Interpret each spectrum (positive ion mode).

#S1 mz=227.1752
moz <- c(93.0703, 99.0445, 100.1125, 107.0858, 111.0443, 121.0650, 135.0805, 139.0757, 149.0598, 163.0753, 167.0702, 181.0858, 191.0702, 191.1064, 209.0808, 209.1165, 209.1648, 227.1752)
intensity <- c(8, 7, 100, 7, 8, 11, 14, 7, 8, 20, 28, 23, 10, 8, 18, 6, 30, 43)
ion <- c("C7H9+ (C5H14N2O2 lost)", "C5H7O2+ (C7H16N2 lost)", "C6H14N+ (C6H9NO2 lost)", "C8H11+ (C4H12N2O2 lost)", "C6H7O2+ (C6H16N2 lost)", "C8H9O+ (C4H14N2O lost)", NA, "C8H11O2+ (C4H12N2 lost)", NA, NA, NA, NA, NA, NA, NA, NA, "C12H21N2O+ (H2O lost)", "precursor")
ID: Best ion formula, uncertain: C12H23N2O2+. (p = 0.73). RT 3.0 min.

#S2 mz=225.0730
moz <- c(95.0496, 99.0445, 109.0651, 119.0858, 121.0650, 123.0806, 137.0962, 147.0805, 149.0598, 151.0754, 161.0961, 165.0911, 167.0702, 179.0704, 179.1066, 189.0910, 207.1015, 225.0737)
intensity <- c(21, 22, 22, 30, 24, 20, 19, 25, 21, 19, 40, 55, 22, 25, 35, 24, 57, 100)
ion <- c("C6H7O+ (C3H7NaO4 lost)", "C5H7O2+ (C4H7NaO3 lost)", "C7H9O+ (C2H5NaO4 lost)", NA, "C8H9O+ (CH5NaO4 lost)", NA, NA, NA, "C9H9O2+ (H5NaO3 lost)", "C9H11O2+ (H3NaO3 lost)", NA, NA, "C9H11O3+ (H3NaO2 lost)", NA, NA, NA, NA, "precursor")
ID: Best ion formula, uncertain: C9H14NaO5+. (p = 0.54). RT 3.1 min.

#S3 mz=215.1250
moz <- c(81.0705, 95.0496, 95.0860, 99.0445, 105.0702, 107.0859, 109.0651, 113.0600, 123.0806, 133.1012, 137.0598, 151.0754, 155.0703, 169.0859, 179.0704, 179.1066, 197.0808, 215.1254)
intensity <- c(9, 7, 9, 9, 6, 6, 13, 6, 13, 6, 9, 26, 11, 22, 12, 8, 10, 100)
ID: Best ion formula, uncertain: C9H20NaO4+. This ion alone may not settle the call. RT 3.3 min.

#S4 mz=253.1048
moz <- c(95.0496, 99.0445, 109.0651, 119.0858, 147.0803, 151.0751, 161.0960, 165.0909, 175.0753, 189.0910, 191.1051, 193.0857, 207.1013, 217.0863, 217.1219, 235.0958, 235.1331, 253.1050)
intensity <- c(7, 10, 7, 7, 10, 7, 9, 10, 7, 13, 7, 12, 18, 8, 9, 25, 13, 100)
ion <- c("C6H7O+ (C5H11NaO4 lost)", "C5H7O2+ (C6H11NaO3 lost)", "C7H9O+ (C4H9NaO4 lost)", "C9H11+ (C2H7NaO5 lost)", "C10H11O+ (CH7NaO4 lost)", "C9H11O2+ (C2H7NaO3 lost)", "C11H13O+ (H5NaO4 lost)", "C10H13O2+ (CH5NaO3 lost)", "C11H11O2+ (H7NaO3 lost)", NA, "C10H16NaO2+ (CH2O3 lost)", "C11H13O3+ (H5NaO2 lost)", NA, NA, NA, NA, NA, "precursor")
ID: Best ion formula, uncertain: C11H18NaO5+. This scan alone may not settle the call. (p = 0.76). RT 3.5 min.

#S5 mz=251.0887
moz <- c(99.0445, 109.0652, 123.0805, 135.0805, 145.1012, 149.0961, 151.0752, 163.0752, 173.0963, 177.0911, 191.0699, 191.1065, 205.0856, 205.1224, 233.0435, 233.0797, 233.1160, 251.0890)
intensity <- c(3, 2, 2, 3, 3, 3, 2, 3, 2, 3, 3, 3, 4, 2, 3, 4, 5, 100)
ion <- c("C5H7O2+ (C6H9NaO3 lost)", "C7H9O+ (C4H7NaO4 lost)", NA, NA, NA, NA, "C9H11O2+ (C2H5NaO3 lost)", "C10H11O2+ (CH5NaO3 lost)", NA, "C11H13O2+ (H3NaO3 lost)", "C11H11O3+ (H5NaO2 lost)", NA, NA, NA, NA, "C11H14NaO4+ (H2O lost)", NA, "precursor")
ID: Best ion formula, uncertain: C11H16NaO5+. (p = 0.63). RT 2.9 min.

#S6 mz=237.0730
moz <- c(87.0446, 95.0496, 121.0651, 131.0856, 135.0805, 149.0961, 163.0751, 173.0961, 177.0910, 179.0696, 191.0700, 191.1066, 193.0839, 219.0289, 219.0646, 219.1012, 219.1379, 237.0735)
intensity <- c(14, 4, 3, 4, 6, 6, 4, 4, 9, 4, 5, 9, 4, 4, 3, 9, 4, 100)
ion <- c("C4H7O2+ (C6H7NaO3 lost)", "C6H7O+ (C4H7NaO4 lost)", "C8H9O+ (C2H5NaO4 lost)", NA, NA, NA, "C10H11O2+ (H3NaO3 lost)", NA, NA, NA, NA, NA, "C9H14NaO3+ (CO2 lost)", NA, NA, NA, NA, "precursor")
ID: Likely formula C10H14O5 ([M+Na]+, ion C10H14NaO5+). (p = 0.89). RT 2.9 min.

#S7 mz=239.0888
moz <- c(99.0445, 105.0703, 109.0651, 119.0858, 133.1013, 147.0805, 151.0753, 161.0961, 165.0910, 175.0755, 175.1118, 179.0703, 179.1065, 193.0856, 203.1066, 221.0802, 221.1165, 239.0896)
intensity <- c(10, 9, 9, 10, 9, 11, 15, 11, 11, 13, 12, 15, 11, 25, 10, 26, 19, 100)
ion <- c("C5H7O2+ (C5H9NaO3 lost)", "C8H9+ (C2H7NaO5 lost)", "C7H9O+ (C3H7NaO4 lost)", "C9H11+ (CH5NaO5 lost)", NA, "C10H11O+ (H5NaO4 lost)", "C9H11O2+ (CH5NaO3 lost)", NA, "C10H13O2+ (H3NaO3 lost)", NA, NA, "C10H11O3+ (H5NaO2 lost)", NA, NA, NA, NA, NA, "precursor")
ID: Best ion formula, uncertain: C10H16NaO5+. (p = 0.61). RT 3.0 min.

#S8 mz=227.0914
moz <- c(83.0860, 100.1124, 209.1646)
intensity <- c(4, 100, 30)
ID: Best ion formula, uncertain: C11H15O5+. This scan alone may not settle the call. Much of the strong signal is not assigned to this ion. RT 2.8 min.

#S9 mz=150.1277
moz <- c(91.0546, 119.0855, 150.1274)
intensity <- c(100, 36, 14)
ion <- c("C7H7+ (C3H9N lost)", "C9H11+ (CH5N lost)", "precursor")
ID: Composition C10H16N+; not identified further. Likely class: Benzene and substituted derivatives. (p = 1.00). RT 3.3 min.

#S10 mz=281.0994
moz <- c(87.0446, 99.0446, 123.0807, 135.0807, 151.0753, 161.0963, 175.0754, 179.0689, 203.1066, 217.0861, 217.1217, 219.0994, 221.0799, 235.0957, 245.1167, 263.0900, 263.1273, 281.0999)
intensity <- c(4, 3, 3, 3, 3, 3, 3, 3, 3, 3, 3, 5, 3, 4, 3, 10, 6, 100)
ion <- c("C4H7O2+ (C8H11NaO4 lost)", "C5H7O2+ (C7H11NaO4 lost)", NA, NA, "C9H11O2+ (C3H7NaO4 lost)", "C11H13O+ (CH5NaO5 lost)", "C11H11O2+ (CH7NaO4 lost)", "C8H12NaO3+ (C4H6O3 lost)", NA, NA, NA, "C11H16NaO3+ (CH2O3 lost)", NA, NA, NA, "C12H16NaO5+ (H2O lost)", NA, "precursor")
ID: Likely formula C12H18O6 ([M+Na]+, ion C12H18NaO6+). (p = 0.81). RT 3.3 min.

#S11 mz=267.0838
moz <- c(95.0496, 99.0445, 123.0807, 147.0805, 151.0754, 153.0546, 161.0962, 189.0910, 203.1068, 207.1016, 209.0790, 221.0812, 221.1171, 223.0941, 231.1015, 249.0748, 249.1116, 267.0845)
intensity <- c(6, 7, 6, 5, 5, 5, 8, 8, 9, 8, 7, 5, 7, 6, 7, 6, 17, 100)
ion <- c("C6H7O+ (C5H9NaO5 lost)", "C5H7O2+ (C6H9NaO4 lost)", NA, "C10H11O+ (CH5NaO5 lost)", "C9H11O2+ (C2H5NaO4 lost)", "C8H9O3+ (C3H7NaO3 lost)", NA, NA, NA, NA, "C9H14NaO4+ (C2H2O2 lost)", NA, NA, "C10H16NaO4+ (CO2 lost)", NA, "C11H14NaO5+ (H2O lost)", NA, "precursor")
ID: Likely formula C11H16O6 ([M+Na]+, ion C11H16NaO6+). This scan alone may not settle the call. (p = 0.87). RT 3.3 min.

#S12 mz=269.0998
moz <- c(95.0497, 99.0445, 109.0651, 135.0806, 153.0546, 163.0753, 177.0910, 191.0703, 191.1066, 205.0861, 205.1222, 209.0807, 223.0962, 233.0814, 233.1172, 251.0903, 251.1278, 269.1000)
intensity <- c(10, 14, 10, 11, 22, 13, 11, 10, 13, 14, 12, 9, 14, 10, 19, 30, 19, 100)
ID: Precursor loses H2O to 251.0903. By mass alone: 109.0651 C7H9O+, 99.0445 C5H7O2+, 95.0497 C6H7O+. Formula: undetermined. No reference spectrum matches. RT 3.4 min.

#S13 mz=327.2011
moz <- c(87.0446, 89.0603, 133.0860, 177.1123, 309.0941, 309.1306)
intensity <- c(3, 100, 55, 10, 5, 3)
ion <- c(NA, "C4H9O2+", NA, "C8H17O4+ (C6H14O4 lost)", NA, NA)
ID: [M+H]+ of C14H30O8; a weak lead is heptaethylene glycol, OCCOCCOCCOCCOCCOCCOCCO or something close to it. (p = 0.68). RT 3.2 min.
Ranked candidates for C14H30O8 [M+H]+: heptaethylene glycol, OCCOCCOCCOCCOCCOCCOCCO (0.14) | something else (0.86)

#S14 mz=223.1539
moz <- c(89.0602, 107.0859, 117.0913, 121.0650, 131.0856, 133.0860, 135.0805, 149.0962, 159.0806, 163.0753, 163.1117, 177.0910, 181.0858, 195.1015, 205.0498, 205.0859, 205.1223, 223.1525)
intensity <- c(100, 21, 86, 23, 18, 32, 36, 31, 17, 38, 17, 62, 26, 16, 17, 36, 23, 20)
ion <- c("C4H9O2+ (C6H14O3 lost)", "C8H11+ (C2H12O5 lost)", "C6H13O2+ (C4H10O3 lost)", "C8H9O+ (C2H14O4 lost)", NA, NA, NA, NA, NA, NA, NA, NA, NA, NA, NA, NA, NA, "precursor")
ID: Best ion formula, uncertain: C10H23O5+. The call may need more than this one scan. (p = 0.76). RT 3.5 min.

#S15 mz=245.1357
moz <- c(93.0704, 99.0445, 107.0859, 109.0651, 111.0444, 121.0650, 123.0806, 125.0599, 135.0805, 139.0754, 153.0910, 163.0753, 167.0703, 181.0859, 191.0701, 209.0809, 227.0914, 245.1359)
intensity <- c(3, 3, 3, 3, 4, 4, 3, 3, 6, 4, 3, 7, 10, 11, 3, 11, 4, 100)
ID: By mass alone: 107.0859 C8H11+, 93.0704 C7H9+. Formula: undetermined. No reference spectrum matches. RT 3.1 min.

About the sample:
Organism listed for the study: Lingulodinium
Instrument: Q Exactive
Method: positive mode
Setting: coastal pier, red tide bloom
Material: sea spray aerosol (PPL extracted)
Title: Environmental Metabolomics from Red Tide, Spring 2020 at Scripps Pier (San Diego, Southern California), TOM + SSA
